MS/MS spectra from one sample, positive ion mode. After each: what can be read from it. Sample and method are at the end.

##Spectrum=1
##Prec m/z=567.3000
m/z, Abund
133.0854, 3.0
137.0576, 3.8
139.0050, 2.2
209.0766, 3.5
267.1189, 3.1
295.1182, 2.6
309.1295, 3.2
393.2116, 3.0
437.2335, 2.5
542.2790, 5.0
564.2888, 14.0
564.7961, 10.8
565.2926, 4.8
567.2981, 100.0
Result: Tentative composition C24H48NaO13+. Another ion of the same compound would help confirm this. Retention 4.3 min.

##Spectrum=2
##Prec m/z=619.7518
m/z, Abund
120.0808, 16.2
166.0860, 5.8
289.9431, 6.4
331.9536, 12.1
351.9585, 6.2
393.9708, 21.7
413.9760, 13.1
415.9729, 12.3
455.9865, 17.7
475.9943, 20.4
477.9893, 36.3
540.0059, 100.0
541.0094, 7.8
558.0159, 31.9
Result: Reads as inorganic or metal-containing ion. (p = 0.80). Retention 4.3 min.

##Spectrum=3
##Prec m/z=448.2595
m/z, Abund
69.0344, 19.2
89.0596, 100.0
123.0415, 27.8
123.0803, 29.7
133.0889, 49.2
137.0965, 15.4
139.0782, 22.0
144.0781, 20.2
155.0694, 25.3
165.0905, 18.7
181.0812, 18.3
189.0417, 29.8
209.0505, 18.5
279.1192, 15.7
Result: By mass alone: 137.0965 C9H13O+, 89.0596 C4H9O2+. Possible markers: 89.0596 (polyethylene glycol unit). Retention 4.3 min.

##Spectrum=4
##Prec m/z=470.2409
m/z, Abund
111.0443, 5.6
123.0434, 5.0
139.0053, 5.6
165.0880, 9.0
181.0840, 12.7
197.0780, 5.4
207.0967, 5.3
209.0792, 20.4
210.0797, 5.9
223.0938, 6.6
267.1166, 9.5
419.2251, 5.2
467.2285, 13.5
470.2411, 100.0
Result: By mass alone: 111.0443 C6H7O2+. Retention 4.3 min.

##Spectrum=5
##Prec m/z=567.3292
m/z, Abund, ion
87.0449, 27.4, C4H7O2+
89.0595, 81.5, 
99.0449, 15.5, C5H7O2+
133.0857, 100.0, 
137.0593, 19.4, 
177.1119, 19.0, 
197.0805, 19.9, 
199.0979, 20.1, 
267.1212, 20.4, 
295.1152, 17.9, C13H20NaO6+
295.1507, 21.9, C14H24NaO5+
323.1441, 21.6, 
375.2017, 16.2, 
564.2842, 19.9, 
Result: Tentative composition C32H48NaO7+. (p = 0.54). Retention 4.3 min.

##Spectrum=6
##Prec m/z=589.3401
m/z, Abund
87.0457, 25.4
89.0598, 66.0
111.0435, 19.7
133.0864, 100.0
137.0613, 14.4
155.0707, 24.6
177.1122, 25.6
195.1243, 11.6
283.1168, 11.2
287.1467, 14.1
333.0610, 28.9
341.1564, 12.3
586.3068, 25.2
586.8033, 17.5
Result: By mass alone: 155.0707 C8H11O3+, 133.0864 C6H13O3+, 89.0598 C4H9O2+. Possible markers: 133.0864 (polyethylene glycol unit), 89.0598 (polyethylene glycol unit). Retention 4.3 min.

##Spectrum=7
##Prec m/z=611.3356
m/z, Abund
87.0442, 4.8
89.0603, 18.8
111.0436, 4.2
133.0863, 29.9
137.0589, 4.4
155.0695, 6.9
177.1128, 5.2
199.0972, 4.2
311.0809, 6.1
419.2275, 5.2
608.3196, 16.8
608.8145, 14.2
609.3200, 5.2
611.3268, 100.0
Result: By mass alone: 133.0863 C6H13O3+, 89.0603 C4H9O2+, 87.0442 C4H7O2+. Possible markers: 133.0863 (polyethylene glycol unit), 89.0603 (polyethylene glycol unit). Retention 4.4 min.

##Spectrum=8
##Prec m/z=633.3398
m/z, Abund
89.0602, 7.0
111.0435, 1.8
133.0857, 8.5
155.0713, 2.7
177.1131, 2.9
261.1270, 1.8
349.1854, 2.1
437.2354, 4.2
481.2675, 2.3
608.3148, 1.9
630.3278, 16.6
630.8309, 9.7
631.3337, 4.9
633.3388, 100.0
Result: By mass alone: 155.0713 C8H11O3+, 89.0602 C4H9O2+. Possible markers: 89.0602 (polyethylene glycol unit). Retention 4.4 min.

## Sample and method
Organism listed for the study: Homo sapiens
Acquired on: maXis
Study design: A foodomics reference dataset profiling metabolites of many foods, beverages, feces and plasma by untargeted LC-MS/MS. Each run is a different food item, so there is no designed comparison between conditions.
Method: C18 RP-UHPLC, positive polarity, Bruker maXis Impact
Extract: ethanol
Project: CIAO C18-LC-MS/MS Positive Polarity
